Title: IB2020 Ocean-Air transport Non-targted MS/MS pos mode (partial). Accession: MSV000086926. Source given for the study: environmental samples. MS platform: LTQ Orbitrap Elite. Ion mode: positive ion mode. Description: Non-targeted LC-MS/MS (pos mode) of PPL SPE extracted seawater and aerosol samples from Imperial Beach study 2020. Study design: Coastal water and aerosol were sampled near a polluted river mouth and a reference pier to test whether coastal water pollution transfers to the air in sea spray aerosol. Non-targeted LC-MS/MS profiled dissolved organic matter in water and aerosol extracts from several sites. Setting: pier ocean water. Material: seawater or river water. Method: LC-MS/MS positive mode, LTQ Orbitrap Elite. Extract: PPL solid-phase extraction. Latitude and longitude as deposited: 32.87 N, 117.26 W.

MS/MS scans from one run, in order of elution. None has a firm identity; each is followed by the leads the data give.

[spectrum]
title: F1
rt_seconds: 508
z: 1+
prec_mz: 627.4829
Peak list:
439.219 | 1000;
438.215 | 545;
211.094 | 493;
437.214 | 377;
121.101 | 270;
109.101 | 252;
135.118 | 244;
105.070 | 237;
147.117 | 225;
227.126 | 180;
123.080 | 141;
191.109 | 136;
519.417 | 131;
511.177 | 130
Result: Tentative composition C36H67O8+. This scan alone may not settle the call.

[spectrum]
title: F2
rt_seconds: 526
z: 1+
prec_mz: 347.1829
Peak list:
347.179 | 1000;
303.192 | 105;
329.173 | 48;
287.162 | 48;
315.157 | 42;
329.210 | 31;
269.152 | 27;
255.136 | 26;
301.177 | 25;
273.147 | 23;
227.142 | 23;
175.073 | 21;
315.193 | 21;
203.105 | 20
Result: Tentative composition C18H28NaO5+. This scan alone may not settle the call.
Peak formulas, by exact mass: 347.179 C18H28NaO5+ (precursor); 303.192 C17H28NaO3+ (loss of CO2); 287.162 C18H23O3+ (loss of H5NaO2); 273.147 C17H21O3+ (loss of CH7NaO2); 269.152 C18H21O2+ (loss of H7NaO3); 255.136 C17H19O2+ (loss of CH9NaO3); 227.142 C16H19O+ (loss of C2H9NaO4)

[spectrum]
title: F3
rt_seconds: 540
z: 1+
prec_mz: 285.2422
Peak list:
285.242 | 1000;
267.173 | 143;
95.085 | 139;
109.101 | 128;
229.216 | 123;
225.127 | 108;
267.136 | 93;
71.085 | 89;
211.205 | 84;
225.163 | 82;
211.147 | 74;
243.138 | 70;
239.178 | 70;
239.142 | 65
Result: Ion formula C17H33O3+; adduct and structure open.

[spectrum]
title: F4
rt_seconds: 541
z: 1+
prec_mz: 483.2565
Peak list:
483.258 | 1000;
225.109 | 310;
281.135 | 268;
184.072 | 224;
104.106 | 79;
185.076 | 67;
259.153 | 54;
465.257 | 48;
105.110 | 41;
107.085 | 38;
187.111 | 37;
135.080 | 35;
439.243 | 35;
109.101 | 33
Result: Fragments with one fitting formula: 109.101 C8H13+, 107.085 C8H11+, 104.106 C5H14NO+.

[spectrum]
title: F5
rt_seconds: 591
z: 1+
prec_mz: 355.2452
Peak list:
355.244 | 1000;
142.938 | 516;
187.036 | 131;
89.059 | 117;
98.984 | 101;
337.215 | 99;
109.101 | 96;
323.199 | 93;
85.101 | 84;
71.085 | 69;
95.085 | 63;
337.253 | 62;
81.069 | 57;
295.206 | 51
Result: Fragments with one fitting formula: 109.101 C8H13+, 95.085 C7H11+, 89.059 C4H9O2+, 85.101 C6H13+, 81.069 C6H9+, 71.085 C5H11+.

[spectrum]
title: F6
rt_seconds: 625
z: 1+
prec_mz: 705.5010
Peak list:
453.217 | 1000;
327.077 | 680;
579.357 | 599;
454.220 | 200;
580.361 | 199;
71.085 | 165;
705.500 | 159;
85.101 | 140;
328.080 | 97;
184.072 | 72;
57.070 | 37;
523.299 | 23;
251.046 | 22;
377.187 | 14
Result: Tentative composition C45H70O4P+.
Peak formulas, by exact mass: 705.500 C45H70O4P+ (precursor); 579.357 C36H52O4P+ (loss of C9H18); 453.217 C27H34O4P+; 327.077 C18H16O4P+; 85.101 C6H13+; 71.085 C5H11+
Chance of each structure for C45H69O4P [M+H]+: 9% tris(2-nonylphenyl) phosphate, CCCCCCCCCc1ccccc1OP(=O)(Oc1ccccc1CCCCCCCCC)Oc1ccccc1CCCCCCCCC; 7% tris[2-(7-methyloctyl)phenyl] phosphate, CC(C)CCCCCCc1ccccc1OP(=O)(Oc1ccccc1CCCCCCC(C)C)Oc1ccccc1CCCCCCC(C)C; 7% tris(4-nonylphenyl) phosphate, CCCCCCCCCc1ccc(OP(=O)(Oc2ccc(CCCCCCCCC)cc2)Oc2ccc(CCCCCCCCC)cc2)cc1; 4% CCCCCCC(C)(C)c1ccc(OP(=O)(Oc2ccc(C(C)(C)CCCCCC)cc2)Oc2ccc(C(C)(C)CCCCCC)cc2)cc1 (in silico); 73% not listed

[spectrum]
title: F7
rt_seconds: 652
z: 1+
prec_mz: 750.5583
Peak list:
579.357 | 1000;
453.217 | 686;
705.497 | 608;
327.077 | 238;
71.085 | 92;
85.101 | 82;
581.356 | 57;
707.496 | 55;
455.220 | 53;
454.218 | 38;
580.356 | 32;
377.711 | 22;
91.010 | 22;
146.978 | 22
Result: Mass differences fit C2H7N to 705.497. Fragments with one fitting formula: 85.101 C6H13+, 71.085 C5H11+.

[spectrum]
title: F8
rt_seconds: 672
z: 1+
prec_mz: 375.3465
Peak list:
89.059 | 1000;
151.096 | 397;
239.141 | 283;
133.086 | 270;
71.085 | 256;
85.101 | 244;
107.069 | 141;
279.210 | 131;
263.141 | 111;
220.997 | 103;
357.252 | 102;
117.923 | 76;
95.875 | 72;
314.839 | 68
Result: [M+H]+ of C22H46O4; a weak lead is 2-[2-(2-hexadecoxyethoxy)ethoxy]ethanol, CCCCCCCCCCCCCCCCOCCOCCOCCO or something close to it. Class: Organooxygen compounds.
Peak formulas, by exact mass: 151.096 C6H15O4+; 107.069 C4H11O3+; 85.101 C6H13+; 71.085 C5H11+
Chance of each structure for C22H46O4 [M+H]+: 54% 2-[2-(2-hexadecoxyethoxy)ethoxy]ethanol, CCCCCCCCCCCCCCCCOCCOCCOCCO; 46% not listed

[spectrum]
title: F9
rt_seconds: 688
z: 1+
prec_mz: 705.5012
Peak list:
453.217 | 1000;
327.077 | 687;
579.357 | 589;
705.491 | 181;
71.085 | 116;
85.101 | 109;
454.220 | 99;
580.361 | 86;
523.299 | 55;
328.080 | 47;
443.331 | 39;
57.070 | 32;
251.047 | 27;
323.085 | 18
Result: Tentative composition C45H70O4P+.
Peak formulas, by exact mass: 705.491 C45H70O4P+ (precursor); 579.357 C36H52O4P+ (loss of C9H18); 453.217 C27H34O4P+; 327.077 C18H16O4P+; 85.101 C6H13+; 71.085 C5H11+
Chance of each structure for C45H69O4P [M+H]+: 9% tris(2-nonylphenyl) phosphate, CCCCCCCCCc1ccccc1OP(=O)(Oc1ccccc1CCCCCCCCC)Oc1ccccc1CCCCCCCCC; 7% tris[2-(7-methyloctyl)phenyl] phosphate, CC(C)CCCCCCc1ccccc1OP(=O)(Oc1ccccc1CCCCCCC(C)C)Oc1ccccc1CCCCCCC(C)C; 7% tris(4-nonylphenyl) phosphate, CCCCCCCCCc1ccc(OP(=O)(Oc2ccc(CCCCCCCCC)cc2)Oc2ccc(CCCCCCCCC)cc2)cc1; 4% CCCCCCC(C)(C)c1ccc(OP(=O)(Oc2ccc(C(C)(C)CCCCCC)cc2)Oc2ccc(C(C)(C)CCCCCC)cc2)cc1 (in silico); 73% not listed

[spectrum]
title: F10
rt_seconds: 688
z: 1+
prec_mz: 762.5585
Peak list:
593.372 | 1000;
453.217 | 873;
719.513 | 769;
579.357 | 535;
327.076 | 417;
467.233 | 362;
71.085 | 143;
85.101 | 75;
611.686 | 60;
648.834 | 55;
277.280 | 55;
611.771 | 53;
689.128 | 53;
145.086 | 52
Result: Fragments with one fitting formula: 145.086 C7H13O3+, 85.101 C6H13+, 71.085 C5H11+.

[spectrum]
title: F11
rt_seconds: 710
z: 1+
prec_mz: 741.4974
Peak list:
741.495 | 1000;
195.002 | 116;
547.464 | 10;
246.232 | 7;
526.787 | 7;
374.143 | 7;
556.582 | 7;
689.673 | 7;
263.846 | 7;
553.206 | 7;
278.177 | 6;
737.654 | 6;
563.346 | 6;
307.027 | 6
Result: Tentative composition C46H71NaO4P+. This ion alone may not settle the call.

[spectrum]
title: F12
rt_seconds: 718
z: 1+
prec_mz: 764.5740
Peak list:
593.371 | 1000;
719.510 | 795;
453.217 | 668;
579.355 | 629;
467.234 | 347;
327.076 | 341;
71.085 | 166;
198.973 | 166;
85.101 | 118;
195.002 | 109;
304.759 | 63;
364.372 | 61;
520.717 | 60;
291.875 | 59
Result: Fragments with one fitting formula: 85.101 C6H13+, 71.085 C5H11+.

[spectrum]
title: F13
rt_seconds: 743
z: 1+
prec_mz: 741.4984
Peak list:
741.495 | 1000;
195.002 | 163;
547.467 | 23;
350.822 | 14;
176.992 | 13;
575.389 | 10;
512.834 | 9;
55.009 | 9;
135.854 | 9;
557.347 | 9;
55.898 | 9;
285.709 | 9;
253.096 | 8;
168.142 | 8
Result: Tentative composition C46H71NaO4P+. This ion alone may not settle the call.

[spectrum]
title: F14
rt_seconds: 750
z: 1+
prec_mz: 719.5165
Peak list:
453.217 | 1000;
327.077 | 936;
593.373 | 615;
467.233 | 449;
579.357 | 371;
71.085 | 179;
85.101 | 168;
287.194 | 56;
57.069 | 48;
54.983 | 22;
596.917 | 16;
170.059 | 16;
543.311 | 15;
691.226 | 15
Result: C46H72O4P+; most likely C46H71O4P as [M+H]+. No structure assigned.
Peak formulas, by exact mass: 593.373 C37H54O4P+ (loss of C9H18); 579.357 C36H52O4P+ (loss of C10H20); 467.233 C28H36O4P+; 453.217 C27H34O4P+; 327.077 C18H16O4P+; 85.101 C6H13+; 71.085 C5H11+; 57.069 C4H9+

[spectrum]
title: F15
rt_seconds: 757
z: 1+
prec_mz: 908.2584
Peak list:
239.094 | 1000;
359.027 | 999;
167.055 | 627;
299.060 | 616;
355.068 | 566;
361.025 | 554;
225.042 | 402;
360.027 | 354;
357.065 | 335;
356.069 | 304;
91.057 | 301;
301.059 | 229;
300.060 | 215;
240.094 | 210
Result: Reads as siloxane background ion.

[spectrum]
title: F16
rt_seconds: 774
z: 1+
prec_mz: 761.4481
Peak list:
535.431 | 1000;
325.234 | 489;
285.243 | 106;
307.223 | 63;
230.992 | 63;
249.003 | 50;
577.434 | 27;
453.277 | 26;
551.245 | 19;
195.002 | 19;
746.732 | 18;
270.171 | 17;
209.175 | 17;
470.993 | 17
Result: A weak lead: SQDG 28:0, C37H70O12S, [M+Na]+.
Peak formulas, by exact mass: 535.431 C31H60NaO5+; 325.234 C17H34NaO4+; 307.223 C17H32NaO3+; 249.003 C6H10NaO7S+
